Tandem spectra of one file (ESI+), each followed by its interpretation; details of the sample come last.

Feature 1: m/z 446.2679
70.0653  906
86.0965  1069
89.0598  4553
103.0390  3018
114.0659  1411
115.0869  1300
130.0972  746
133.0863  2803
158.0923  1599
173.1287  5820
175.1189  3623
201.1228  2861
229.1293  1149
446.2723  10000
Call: No confident match or formula. Retention 2.6 min.

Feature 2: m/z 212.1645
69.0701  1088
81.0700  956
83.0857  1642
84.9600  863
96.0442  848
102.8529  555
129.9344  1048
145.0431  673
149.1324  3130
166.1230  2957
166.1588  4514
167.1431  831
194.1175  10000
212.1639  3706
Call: The ion is C12H22NO2+. A better scan would help confirm this. Retention 4.0 min.
Peak formulas, by exact mass: 212.1639 = C12H22NO2+ (precursor); 167.1431 = C11H19O+ (CH3NO lost); 166.1588 = C11H20N+ (CH2O2 lost); 166.1230 = C10H16NO+ (C2H6O lost); 149.1324 = C11H17+ (CH5NO2 lost); 96.0442 = C5H6NO+; 83.0857 = C6H11+; 81.0700 = C6H9+; 69.0701 = C5H9+
Ranked candidates: azacyclotridecane-2,13-dione, O=C1CCCCCCCCCCC(=O)N1 as [M+H]+: 14%; 12-amino-12-oxododecanoic acid, NC(=O)CCCCCCCCCCC(=O)O as [M+H-H2O]+ (in silico): 8%; other: 78%

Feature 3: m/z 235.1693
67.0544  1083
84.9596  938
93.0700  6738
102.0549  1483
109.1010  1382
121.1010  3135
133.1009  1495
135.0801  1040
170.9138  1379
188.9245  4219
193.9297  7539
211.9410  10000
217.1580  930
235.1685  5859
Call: Best ion formula, uncertain: C15H23O2+. Much of the strong signal is not assigned to this ion. Retention 4.3 min.

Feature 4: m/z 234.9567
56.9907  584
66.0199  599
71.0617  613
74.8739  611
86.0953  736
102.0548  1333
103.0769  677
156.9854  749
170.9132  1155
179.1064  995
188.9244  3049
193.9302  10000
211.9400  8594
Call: Reads as inorganic or metal-containing ion. Retention 4.3 min.

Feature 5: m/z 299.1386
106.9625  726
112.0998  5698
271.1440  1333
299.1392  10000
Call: Best ion formula, uncertain: C17H19N2O3+. Retention 4.8 min.
Peak formulas, by exact mass: 299.1392 = C17H19N2O3+ (precursor); 271.1440 = C16H19N2O2+ (CO lost)

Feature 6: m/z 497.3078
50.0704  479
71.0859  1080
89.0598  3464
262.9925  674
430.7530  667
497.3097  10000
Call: Not annotated. Retention 5.9 min.

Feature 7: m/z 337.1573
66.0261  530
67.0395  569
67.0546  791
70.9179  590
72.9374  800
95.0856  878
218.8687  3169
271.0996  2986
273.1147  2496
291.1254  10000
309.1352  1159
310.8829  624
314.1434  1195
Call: Not annotated. Retention 6.8 min.

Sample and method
Source: Rattus norvegicus
Instrument: Q Exactive
Preparation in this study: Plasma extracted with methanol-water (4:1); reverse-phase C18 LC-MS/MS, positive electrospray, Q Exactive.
Time: day 60
Strain: Sprague-Dawley
Method: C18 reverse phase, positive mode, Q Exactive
Extract: methanol-water (4:1)
Light cycle: normal light-dark
Latitude and longitude as deposited: 40.10 N, 102.50 W
Material: blood plasma
Treatment: control diet
Data set: ONR Primary - Rat - plasma
MassIVE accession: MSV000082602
